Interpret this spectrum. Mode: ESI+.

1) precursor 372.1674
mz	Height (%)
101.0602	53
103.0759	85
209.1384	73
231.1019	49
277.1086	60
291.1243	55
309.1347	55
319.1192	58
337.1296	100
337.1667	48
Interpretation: Ion C17H26NO8+, likely [M+NH4]+ of C17H22O8; structure open. This scan alone may not settle the call. It comes off at 3.5 min.
Peaks:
  101.0602 = C5H9O2+
  103.0759 = C5H11O2+
  209.1384 = C9H21O5+ (C8H5NO3 lost)
  231.1019 = C14H15O3+ (C3H11NO5 lost)
  277.1086 = C15H17O5+ (C2H9NO3 lost)
  291.1243 = C16H19O5+ (CH7NO3 lost)
  309.1347 = C16H21O6+ (CH5NO2 lost)
  319.1192 = C17H19O6+ (2 H2O + NH3 lost)
  337.1296 = C17H21O7+ (H2O + NH3 lost)

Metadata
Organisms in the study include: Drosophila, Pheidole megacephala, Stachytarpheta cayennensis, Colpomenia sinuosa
Mass spectrometer: Q Exactive
Run details: method: C18 reverse phase, positive mode, Q Exactive; latitude and longitude as deposited: 21.64 N, 158.06 W; extract: methanol (100%); material: seawater dissolved organic matter
Study: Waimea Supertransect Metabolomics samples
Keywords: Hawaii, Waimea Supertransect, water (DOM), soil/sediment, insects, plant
